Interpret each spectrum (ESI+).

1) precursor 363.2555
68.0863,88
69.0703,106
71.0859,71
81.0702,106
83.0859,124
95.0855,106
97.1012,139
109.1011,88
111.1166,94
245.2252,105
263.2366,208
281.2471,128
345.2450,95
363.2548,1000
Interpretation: Tentative formulas, best first: C19H39O4S+ (95% of fragment height). The first would be C19H38O4S as [M+H]+. Under C19H39O4S+: fragments: 345.2450 C19H37O3S+, 281.2471 C18H33O2+, 263.2366 C18H31O+, 245.2252 C18H29+, 111.1166 C8H15+, 109.1011 C8H13+, 97.1012 C7H13+, 95.0855 C7H11+, 83.0859 C6H11+, 81.0702 C6H9+, 71.0859 C5H11+, 69.0703 C5H9+. Losses from the precursor: H2O to 345.2450. RT 805 s.

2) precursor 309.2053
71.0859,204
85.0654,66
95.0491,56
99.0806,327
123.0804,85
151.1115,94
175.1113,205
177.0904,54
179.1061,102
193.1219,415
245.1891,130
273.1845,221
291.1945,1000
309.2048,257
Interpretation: Tentatively the lipid FA 18:4;O2 (C18H28O4, [M+H]+). (p = 0.67). RT 817 s.
Assigned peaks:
309.2048: C18H29O4+ precursor
291.1945: C18H27O3+ loss of H2O
273.1845: C18H25O2+ loss of 2 H2O
245.1891: C17H25O+ loss of CH2O2 + H2O
193.1219: C12H17O2+
179.1061: C11H15O2+
177.0904: C11H13O2+
175.1113: C12H15O+
151.1115: C10H15O+
123.0804: C8H11O+
99.0806: C6H11O+
95.0491: C6H7O+
85.0654: C5H9O+
71.0859: C5H11+

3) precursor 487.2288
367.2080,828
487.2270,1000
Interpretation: Tentative composition C25H36NaO8+. (p = 0.81). RT 819 s.
Assigned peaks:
487.2270: C25H36NaO8+ precursor
367.2080: C18H32NaO6+
Candidates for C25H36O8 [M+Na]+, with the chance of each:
COC(CC(CCOC(=O)c1ccc(O)cc1)C(=O)O)C1=CCCC(OCCCC(C)C)O1 (0.17)
other (0.83)

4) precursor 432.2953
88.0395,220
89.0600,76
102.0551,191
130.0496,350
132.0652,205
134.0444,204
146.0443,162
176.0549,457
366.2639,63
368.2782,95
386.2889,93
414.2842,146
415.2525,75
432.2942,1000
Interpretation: Tentative composition C22H42NO7+. (p = 0.62). RT 820 s.
Assigned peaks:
432.2942: C22H42NO7+ precursor
414.2842: C22H40NO6+ loss of H2O
386.2889: C21H40NO5+ loss of CH2O2
368.2782: C21H38NO4+ loss of CH2O2 + H2O
366.2639: C21H36NO4+ loss of CH6O3
176.0549: C6H10NO5+
146.0443: C5H8NO4+
134.0444: C4H8NO4+
132.0652: C5H10NO3+
130.0496: C5H8NO3+
102.0551: C4H8NO2+
89.0600: C4H9O2+
88.0395: C3H6NO2+

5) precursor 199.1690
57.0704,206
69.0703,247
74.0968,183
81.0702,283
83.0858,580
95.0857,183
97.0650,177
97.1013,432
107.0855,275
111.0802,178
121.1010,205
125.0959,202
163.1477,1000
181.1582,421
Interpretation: [M+H]+ of C12H22O2; best candidate, uncertain: 5-Dodecanolide, CCCCCCCC1CCCC(=O)O1. (p = 0.68). RT 822 s.
Assigned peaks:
181.1582: C12H21O+ loss of H2O
163.1477: C12H19+ loss of 2 H2O
125.0959: C8H13O+ loss of C4H10O
121.1010: C9H13+ loss of C3H10O2
111.0802: C7H11O+ loss of C5H12O
107.0855: C8H11+ loss of C4H12O2
97.1013: C7H13+
97.0650: C6H9O+
95.0857: C7H11+
83.0858: C6H11+
81.0702: C6H9+
69.0703: C5H9+
57.0704: C4H9+
Candidates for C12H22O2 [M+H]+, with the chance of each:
5-Dodecanolide, CCCCCCCC1CCCC(=O)O1 (0.68)
gamma-Dodecalactone, CCCCCCCCC1CCC(=O)O1 (0.05)
7-Hexyloxepan-2-one, CCCCCCC1CCCCC(=O)O1 (0.05)
other (0.22)

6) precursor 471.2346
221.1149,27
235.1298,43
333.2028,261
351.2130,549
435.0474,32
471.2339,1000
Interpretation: C25H36NaO7+; most likely C25H36O7 as [M+Na]+. No structure assigned. (p = 0.78). RT 846 s.
Assigned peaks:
471.2339: C25H36NaO7+ precursor
351.2130: C18H32NaO5+
333.2028: C18H30NaO4+
235.1298: C12H20NaO3+
221.1149: C11H18NaO3+

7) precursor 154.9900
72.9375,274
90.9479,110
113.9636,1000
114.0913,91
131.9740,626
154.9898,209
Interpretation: Reads as inorganic or metal-containing ion. (p = 0.80). RT 849 s.

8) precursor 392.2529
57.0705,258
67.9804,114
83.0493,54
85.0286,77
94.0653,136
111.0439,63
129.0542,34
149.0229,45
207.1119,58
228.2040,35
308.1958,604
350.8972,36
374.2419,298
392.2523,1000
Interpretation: C21H34N3O4+; most likely C21H33N3O4 as [M+H]+. No structure assigned. (p = 0.82). RT 854 s.
Assigned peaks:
392.2523: C21H34N3O4+ precursor
374.2419: C21H32N3O3+ loss of H2O
308.1958: C16H26N3O3+ loss of C5H8O
207.1119: C11H15N2O2+
149.0229: C8H5O3+
129.0542: C6H9O3+
111.0439: C6H7O2+
94.0653: C6H8N+
85.0286: C4H5O2+
83.0493: C5H7O+
57.0705: C4H9+
Candidates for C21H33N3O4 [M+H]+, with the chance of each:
CC(C)(C)C(=O)Nc1cc(NC(=O)C(C)(C)C)c(O)c(NC(=O)C(C)(C)C)c1 (in silico) (0.16)
other (0.84)

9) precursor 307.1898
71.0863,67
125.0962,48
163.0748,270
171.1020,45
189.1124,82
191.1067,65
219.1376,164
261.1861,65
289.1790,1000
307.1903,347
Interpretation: Tentatively the lipid FA 18:5;O2 (C18H26O4, [M+H]+). (p = 0.53). RT 877 s.
Assigned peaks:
307.1903: C18H27O4+ precursor
289.1790: C18H25O3+ loss of H2O
219.1376: C14H19O2+ loss of C4H8O2
191.1067: C12H15O2+
189.1124: C9H17O4+
171.1020: C9H15O3+
163.0748: C10H11O2+
125.0962: C8H13O+
71.0863: C5H11+

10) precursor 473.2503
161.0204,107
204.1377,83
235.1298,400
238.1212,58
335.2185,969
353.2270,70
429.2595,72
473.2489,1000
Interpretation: C25H38NaO7+; most likely C25H38O7 as [M+Na]+. No structure assigned. A better scan would help confirm this. (p = 0.76). RT 881 s.
Assigned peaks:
473.2489: C25H38NaO7+ precursor
429.2595: C24H38NaO5+ loss of CO2
335.2185: C18H32NaO4+
235.1298: C12H20NaO3+
161.0204: C7H6NaO3+

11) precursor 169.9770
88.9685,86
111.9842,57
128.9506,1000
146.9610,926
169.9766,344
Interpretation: Reads as inorganic or metal-containing ion. (p = 0.80). RT 909 s.

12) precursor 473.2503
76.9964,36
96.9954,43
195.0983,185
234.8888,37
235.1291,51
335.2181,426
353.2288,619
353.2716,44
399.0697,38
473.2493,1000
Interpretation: C25H38NaO7+; most likely C25H38O7 as [M+Na]+. No structure assigned. (p = 0.85). RT 915 s.
Assigned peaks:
473.2493: C25H38NaO7+ precursor
353.2288: C18H34NaO5+
335.2181: C18H32NaO4+
235.1291: C12H20NaO3+
195.0983: C9H16NaO3+

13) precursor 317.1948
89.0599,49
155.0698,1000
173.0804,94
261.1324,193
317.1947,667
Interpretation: Tentative composition C16H29O6+. (p = 0.81). RT 922 s.
Assigned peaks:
317.1947: C16H29O6+ precursor
261.1324: C12H21O6+ loss of C4H8
173.0804: C8H13O4+
155.0698: C8H11O3+
89.0599: C4H9O2+
Candidates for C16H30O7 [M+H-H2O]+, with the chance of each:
6-[2-[2-(2-butoxyethoxy)ethoxy]ethoxy]-6-oxohexanoic acid, CCCCOCCOCCOCCOC(=O)CCCCC(=O)O (0.18)
CCCCOCCOCCOC(=O)CCCCC(=O)OCCO (in silico) (0.06)
other (0.76)

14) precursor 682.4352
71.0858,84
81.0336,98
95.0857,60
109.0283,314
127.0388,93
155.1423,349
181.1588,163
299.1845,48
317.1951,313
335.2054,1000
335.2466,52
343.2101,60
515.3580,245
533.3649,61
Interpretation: Tentative composition C33H64NO13+. (p = 0.79). RT 923 s.
Assigned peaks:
515.3580: C28H51O8+
343.2101: C18H31O6+
335.2054: C16H31O7+
317.1951: C16H29O6+
299.1845: C16H27O5+
181.1588: C12H21O+
155.1423: C10H19O+
127.0388: C6H7O3+
109.0283: C6H5O2+
95.0857: C7H11+
81.0336: C5H5O+
71.0858: C5H11+

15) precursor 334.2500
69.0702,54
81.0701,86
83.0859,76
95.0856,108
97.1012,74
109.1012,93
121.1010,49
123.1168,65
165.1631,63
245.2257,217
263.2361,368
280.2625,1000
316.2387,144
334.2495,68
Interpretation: Losses from the precursor: H2O to 316.2387. Small ions: 165.1631 C12H21+, 123.1168 C9H15+, 109.1012 C8H13+, 97.1012 C7H13+, 95.0856 C7H11+, 83.0859 C6H11+, 81.0701 C6H9+, 69.0702 C5H9+. RT 946 s.

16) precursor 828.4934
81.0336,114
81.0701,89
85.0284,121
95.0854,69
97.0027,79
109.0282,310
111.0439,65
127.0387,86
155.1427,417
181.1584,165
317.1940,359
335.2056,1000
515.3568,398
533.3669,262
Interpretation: Small ions: 155.1427 C10H19O+, 127.0387 C6H7O3+, 111.0439 C6H7O2+, 109.0282 C6H5O2+, 95.0854 C7H11+, 85.0284 C4H5O2+, 81.0701 C6H9+, 81.0336 C5H5O+. RT 953 s.

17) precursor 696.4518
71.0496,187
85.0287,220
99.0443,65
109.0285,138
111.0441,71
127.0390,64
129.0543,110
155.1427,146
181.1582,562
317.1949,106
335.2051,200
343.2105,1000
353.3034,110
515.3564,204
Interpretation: [M+NH4]+ of C34H62O13; a weak lead is CCCCCCCCC(CC(=O)O)OC(=O)CC(CCCCCCCC)OC1OC(C)C(O)C(O)C1OC1OC(C)C(O)C(O)C1O or something close to it. (p = 0.50). RT 954 s.
Assigned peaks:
515.3564: C28H51O8+
353.3034: C22H41O3+
343.2105: C18H31O6+
335.2051: C16H31O7+
317.1949: C16H29O6+
181.1582: C12H21O+
155.1427: C10H19O+
129.0543: C6H9O3+
127.0390: C6H7O3+
111.0441: C6H7O2+
109.0285: C6H5O2+
99.0443: C5H7O2+
85.0287: C4H5O2+
71.0496: C4H7O+

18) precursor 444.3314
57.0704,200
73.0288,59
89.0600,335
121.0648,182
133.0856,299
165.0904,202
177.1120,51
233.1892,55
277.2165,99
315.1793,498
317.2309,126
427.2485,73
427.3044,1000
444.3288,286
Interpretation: [M+NH4]+ of C24H42O6, probably CC(C)(C)CC(C)(C)c1ccc(OCCOCCOCCOCCOCCO)cc1. Class: Benzene and substituted derivatives. (p = 0.75). RT 955 s.
Assigned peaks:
444.3288: C24H46NO6+ precursor
427.3044: C24H43O6+ loss of NH3
317.2309: C17H33O5+
315.1793: C16H27O6+ from *c1ccc(OCCOCCOCCOCCOCCO)cc1
233.1892: C16H25O+ from *CCOc1ccc(C(C)(C)CC(C)(C)C)cc1
165.0904: C10H13O2+
121.0648: C8H9O+
73.0288: C3H5O2+
57.0704: C4H9+ from *C(C)(C)C
Candidates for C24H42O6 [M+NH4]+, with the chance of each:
CC(C)(C)CC(C)(C)c1ccc(OCCOCCOCCOCCOCCO)cc1 (0.75)
other (0.25)

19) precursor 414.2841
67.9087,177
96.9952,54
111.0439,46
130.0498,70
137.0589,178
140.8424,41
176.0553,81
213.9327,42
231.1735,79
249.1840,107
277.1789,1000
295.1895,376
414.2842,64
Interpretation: C22H40NO6+; most likely C22H36O6 as [M+NH4]+. No structure assigned. Much of the strong signal is not assigned to this ion. RT 960 s.

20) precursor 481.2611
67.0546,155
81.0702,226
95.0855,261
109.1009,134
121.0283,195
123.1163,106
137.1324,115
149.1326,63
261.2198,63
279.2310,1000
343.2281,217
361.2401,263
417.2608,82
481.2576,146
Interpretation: Small ions: 149.1326 C11H17+, 137.1324 C10H17+, 123.1163 C9H15+, 109.1009 C8H13+, 95.0855 C7H11+, 81.0702 C6H9+, 67.0546 C5H7+. RT 964 s.

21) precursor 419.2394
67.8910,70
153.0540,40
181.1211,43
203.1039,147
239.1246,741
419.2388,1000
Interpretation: Tentative composition C22H36NaO6+. A better scan would help confirm this. (p = 0.81). RT 967 s.
Assigned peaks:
419.2388: C22H36NaO6+ precursor
239.1246: C11H20NaO4+
203.1039: C11H16NaO2+
181.1211: C11H17O2+
153.0540: C8H9O3+

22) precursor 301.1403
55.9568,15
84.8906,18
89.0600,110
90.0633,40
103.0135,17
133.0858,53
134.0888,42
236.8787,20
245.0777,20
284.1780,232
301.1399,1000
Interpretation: C16H22NaO4+; most likely C16H22O4 as [M+Na]+. No structure assigned. RT 969 s.

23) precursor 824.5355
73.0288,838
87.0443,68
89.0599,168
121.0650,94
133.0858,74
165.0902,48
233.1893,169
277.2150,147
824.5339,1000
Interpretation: Small ions: 133.0858 C6H13O3+, 121.0650 C8H9O+, 89.0599 C4H9O2+, 87.0443 C4H7O2+, 73.0288 C3H5O2+. Commonly read as 89.0599 (polyethylene glycol unit), though other structures fit. RT 989 s.

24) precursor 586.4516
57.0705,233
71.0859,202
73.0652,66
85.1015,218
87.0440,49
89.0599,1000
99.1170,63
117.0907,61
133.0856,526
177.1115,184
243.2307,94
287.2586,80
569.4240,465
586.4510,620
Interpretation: [M+NH4]+ of C29H60O10; a weak lead is CCCCCCCCCCCOCCOCCOCCOCCOCCOCCOCCOCCOCCO or something close to it. Class: Organooxygen compounds. (p = 0.62). RT 1001 s.
Assigned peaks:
586.4510: C29H64NO10+ precursor
569.4240: C29H61O10+ loss of NH3
243.2307: C15H31O2+
177.1115: C8H17O4+
133.0856: C6H13O3+
117.0907: C6H13O2+
99.1170: C7H15+
89.0599: C4H9O2+
87.0440: C4H7O2+
85.1015: C6H13+
73.0652: C4H9O+
71.0859: C5H11+
57.0705: C4H9+
Candidates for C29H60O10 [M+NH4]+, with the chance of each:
CCCCCCCCCCCOCCOCCOCCOCCOCCOCCOCCOCCOCCO (0.62)
other (0.38)

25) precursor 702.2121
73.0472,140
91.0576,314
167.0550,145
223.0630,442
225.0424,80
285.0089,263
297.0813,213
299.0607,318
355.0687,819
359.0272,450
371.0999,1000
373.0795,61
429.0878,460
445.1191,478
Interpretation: Reads as siloxane background ion. (p = 0.95). RT 1014 s.

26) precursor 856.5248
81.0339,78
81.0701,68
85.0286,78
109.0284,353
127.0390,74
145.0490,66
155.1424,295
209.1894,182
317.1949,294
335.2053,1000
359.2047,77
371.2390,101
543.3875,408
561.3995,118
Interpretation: Small ions: 155.1424 C10H19O+, 127.0390 C6H7O3+, 109.0284 C6H5O2+, 85.0286 C4H5O2+, 81.0701 C6H9+, 81.0339 C5H5O+. RT 1014 s.

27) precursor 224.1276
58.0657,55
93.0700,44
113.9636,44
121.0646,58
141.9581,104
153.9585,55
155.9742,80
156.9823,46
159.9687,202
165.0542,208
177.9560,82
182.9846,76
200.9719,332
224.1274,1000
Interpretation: Tentative composition C12H18NO3+. RT 1024 s.

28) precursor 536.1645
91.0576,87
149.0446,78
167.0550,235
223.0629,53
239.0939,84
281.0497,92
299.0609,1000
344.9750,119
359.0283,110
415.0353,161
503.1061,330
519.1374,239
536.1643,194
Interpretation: Reads as siloxane background ion. (p = 0.95). RT 1029 s.

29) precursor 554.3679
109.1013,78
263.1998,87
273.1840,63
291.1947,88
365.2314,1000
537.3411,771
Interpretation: Tentative composition C30H52NO8+. (p = 0.60). RT 1044 s.
Assigned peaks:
537.3411: C30H49O8+ loss of NH3
365.2314: C21H33O5+
291.1947: C18H27O3+
273.1840: C18H25O2+
263.1998: C17H27O2+
109.1013: C8H13+

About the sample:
Species: Solanum
Acquired on: Q Exactive Plus
Preparation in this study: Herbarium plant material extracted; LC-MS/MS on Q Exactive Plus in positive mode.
This injection: method: positive mode, Q Exactive Plus; material: herbarium plant specimen
Project: RFA Herbarium Solanum samples 2018
Tags: Solanum, Herbarium
